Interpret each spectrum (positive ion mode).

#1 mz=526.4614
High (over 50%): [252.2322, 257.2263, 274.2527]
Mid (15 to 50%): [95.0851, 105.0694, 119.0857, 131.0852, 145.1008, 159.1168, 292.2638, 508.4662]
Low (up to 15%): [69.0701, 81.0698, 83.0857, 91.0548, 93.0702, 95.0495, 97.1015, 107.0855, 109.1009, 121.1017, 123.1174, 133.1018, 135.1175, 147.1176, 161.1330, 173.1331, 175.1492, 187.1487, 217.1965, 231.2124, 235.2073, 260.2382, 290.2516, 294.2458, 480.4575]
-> A weak lead: Cer 35:5;O2, C35H61NO3, [M+H-H2O]+. Estimated probability 0.50. Retention 1371 s.
Peak assignments: 69.0701 = C5H9+ | 81.0698 = C6H9+ | 83.0857 = C6H11+ | 91.0548 = C7H7+ | 93.0702 = C7H9+ | 95.0495 = C6H7O+ | 95.0851 = C7H11+ | 97.1015 = C7H13+ | 105.0694 = C8H9+ | 107.0855 = C8H11+ | 109.1009 = C8H13+ | 119.0857 = C9H11+ | 121.1017 = C9H13+ | 123.1174 = C9H15+ | 131.0852 = C10H11+ | 133.1018 = C10H13+ | 135.1175 = C10H15+ | 145.1008 = C11H13+ | 147.1176 = C11H15+ | 159.1168 = C12H15+ | 161.1330 = C12H17+ | 173.1331 = C13H17+ | 187.1487 = C14H19+ | 252.2322 = C16H30NO+ | 257.2263 = C19H29+ | 260.2382 = C18H30N+ | 274.2527 = C19H32N+ | 292.2638 = C19H34NO+ | 480.4575 = C34H58N+ loss of CH2O2

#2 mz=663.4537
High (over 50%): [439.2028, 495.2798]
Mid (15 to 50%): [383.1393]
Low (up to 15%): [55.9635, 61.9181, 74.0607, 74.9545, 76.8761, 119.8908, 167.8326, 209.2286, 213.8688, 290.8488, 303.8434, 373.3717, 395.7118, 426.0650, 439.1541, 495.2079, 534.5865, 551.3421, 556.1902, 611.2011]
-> The ion is C42H64O4P+. A better scan would help confirm this. Much of the strong signal is not assigned to this ion. Retention 1376 s.

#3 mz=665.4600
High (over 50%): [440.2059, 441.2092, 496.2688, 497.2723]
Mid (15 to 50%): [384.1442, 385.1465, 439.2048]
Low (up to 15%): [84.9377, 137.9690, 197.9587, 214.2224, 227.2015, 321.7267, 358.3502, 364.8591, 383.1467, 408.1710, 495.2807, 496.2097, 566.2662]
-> The ion is C42H64O4P+. What was isolated is the M+2 isotope of that ion. Retention 1379 s.

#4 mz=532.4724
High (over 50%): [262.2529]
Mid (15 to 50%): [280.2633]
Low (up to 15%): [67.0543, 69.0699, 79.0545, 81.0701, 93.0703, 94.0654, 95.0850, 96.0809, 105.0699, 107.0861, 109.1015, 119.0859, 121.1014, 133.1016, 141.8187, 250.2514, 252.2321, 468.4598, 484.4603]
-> A weak lead: Cer 34:4;O2, C34H61NO3, [M+H]+. Estimated probability 0.56. Retention 1384 s.
Peak assignments: 67.0543 = C5H7+ | 69.0699 = C5H9+ | 79.0545 = C6H7+ | 81.0701 = C6H9+ | 93.0703 = C7H9+ | 94.0654 = C6H8N+ | 95.0850 = C7H11+ | 105.0699 = C8H9+ | 109.1015 = C8H13+ | 119.0859 = C9H11+ | 121.1014 = C9H13+ | 133.1016 = C10H13+ | 252.2321 = C16H30NO+ | 262.2529 = C18H32N+ | 280.2633 = C18H34NO+

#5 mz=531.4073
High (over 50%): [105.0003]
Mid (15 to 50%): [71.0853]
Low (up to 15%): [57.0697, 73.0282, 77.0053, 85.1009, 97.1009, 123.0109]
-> [M+H]+ of C30H58O5S; probably CCCCCCCCCCCCOC(=O)CCSCCC(=O)OCCCCCCC(O)CCCCC or a near isomer. Estimated probability 0.86. Retention 1391 s.
Possible structures for C30H58O5S [M+H]+ (probability): 0.30 Didodecyl 3,3'-sulphinylbispropionate, CCCCCCCCCCCCOC(=O)CC[S+]([O-])CCC(=O)OCCCCCCCCCCCC | 0.05 CCCCCCCCCCCCOC(=O)CCSCCC(=O)OCCCCCCC(O)CCCCC | 0.04 CCCCCCCCCCCCOC(=O)CCSCC(O)C(=O)OCCCCCCCCCCCC | 0.03 CC(C)CCCCCCCCCOC(=O)CC[S+]([O-])CCC(=O)OCCCCCCCCCC(C)C (in silico) | 0.03 CCCCCCCCCCCCOC(=O)CCSCCC(=O)OCCCCCCCCCCCCO (in silico) | 0.55 not listed
Peak assignments: 57.0697 = C4H9+ | 71.0853 = C5H11+ | 73.0282 = C3H5O2+ | 77.0053 = C2H5OS+ | 85.1009 = C6H13+ | 105.0003 = C3H5O2S+ | 123.0109 = C3H7O3S+

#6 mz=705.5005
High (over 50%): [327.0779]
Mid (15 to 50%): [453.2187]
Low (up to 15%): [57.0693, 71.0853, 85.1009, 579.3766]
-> Best ion formula, uncertain: C45H70O4P+. Class: Organic phosphoric acids and derivatives. Estimated probability 0.67. Retention 1396 s.
Possible structures for C45H69O4P [M+H]+ (probability): 0.09 tris(2-nonylphenyl) phosphate, CCCCCCCCCc1ccccc1OP(=O)(Oc1ccccc1CCCCCCCCC)Oc1ccccc1CCCCCCCCC | 0.07 tris[2-(7-methyloctyl)phenyl] phosphate, CC(C)CCCCCCc1ccccc1OP(=O)(Oc1ccccc1CCCCCCC(C)C)Oc1ccccc1CCCCCCC(C)C | 0.07 tris(4-nonylphenyl) phosphate, CCCCCCCCCc1ccc(OP(=O)(Oc2ccc(CCCCCCCCC)cc2)Oc2ccc(CCCCCCCCC)cc2)cc1 | 0.04 CCCCCCC(C)(C)c1ccc(OP(=O)(Oc2ccc(C(C)(C)CCCCCC)cc2)Oc2ccc(C(C)(C)CCCCCC)cc2)cc1 (in silico) | 0.73 not listed
Peak assignments: 71.0853 = C5H11+ | 85.1009 = C6H13+ | 327.0779 = C18H16O4P+ | 453.2187 = C27H34O4P+

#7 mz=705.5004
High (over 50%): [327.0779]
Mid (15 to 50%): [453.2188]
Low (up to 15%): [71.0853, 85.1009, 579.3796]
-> Best ion formula, uncertain: C45H70O4P+. Estimated probability 0.67. Retention 1397 s.
Possible structures for C45H69O4P [M+H]+ (probability): 0.09 tris(2-nonylphenyl) phosphate, CCCCCCCCCc1ccccc1OP(=O)(Oc1ccccc1CCCCCCCCC)Oc1ccccc1CCCCCCCCC | 0.07 tris[2-(7-methyloctyl)phenyl] phosphate, CC(C)CCCCCCc1ccccc1OP(=O)(Oc1ccccc1CCCCCCC(C)C)Oc1ccccc1CCCCCCC(C)C | 0.07 tris(4-nonylphenyl) phosphate, CCCCCCCCCc1ccc(OP(=O)(Oc2ccc(CCCCCCCCC)cc2)Oc2ccc(CCCCCCCCC)cc2)cc1 | 0.04 CCCCCCC(C)(C)c1ccc(OP(=O)(Oc2ccc(C(C)(C)CCCCCC)cc2)Oc2ccc(C(C)(C)CCCCCC)cc2)cc1 (in silico) | 0.73 not listed
Peak assignments: 71.0853 = C5H11+ | 85.1009 = C6H13+ | 327.0779 = C18H16O4P+ | 453.2188 = C27H34O4P+

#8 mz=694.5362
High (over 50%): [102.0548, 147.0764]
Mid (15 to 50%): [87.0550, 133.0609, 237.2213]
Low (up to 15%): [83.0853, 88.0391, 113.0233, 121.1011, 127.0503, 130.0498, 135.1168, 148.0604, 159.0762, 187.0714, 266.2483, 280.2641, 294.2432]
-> Best ion formula, uncertain: C39H72N3O7+. This ion alone may not settle the call. Estimated probability 0.68. Retention 1399 s.
Peak assignments: 87.0550 = C3H7N2O+ | 88.0391 = C3H6NO2+ | 102.0548 = C4H8NO2+ | 127.0503 = C5H7N2O2+ | 130.0498 = C5H8NO3+ | 133.0609 = C4H9N2O3+ | 135.1168 = C10H15+ | 147.0764 = C5H11N2O3+ | 148.0604 = C5H10NO4+ | 187.0714 = C7H11N2O4+ | 237.2213 = C16H29O+ | 266.2483 = C17H32NO+ | 280.2641 = C18H34NO+ | 294.2432 = C18H32NO2+

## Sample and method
Source given for the study: environmental samples
Instrument: Q Exactive
Study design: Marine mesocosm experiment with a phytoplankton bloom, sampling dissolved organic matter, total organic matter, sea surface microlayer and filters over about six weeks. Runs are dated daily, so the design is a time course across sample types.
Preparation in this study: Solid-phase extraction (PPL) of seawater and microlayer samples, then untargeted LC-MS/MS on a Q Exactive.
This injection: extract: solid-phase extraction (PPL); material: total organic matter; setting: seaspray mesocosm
Dataset: Environmental MEtabolomics from SEASCAPE Ocean Seaspray Mesocosm Experiment 2019
Keywords: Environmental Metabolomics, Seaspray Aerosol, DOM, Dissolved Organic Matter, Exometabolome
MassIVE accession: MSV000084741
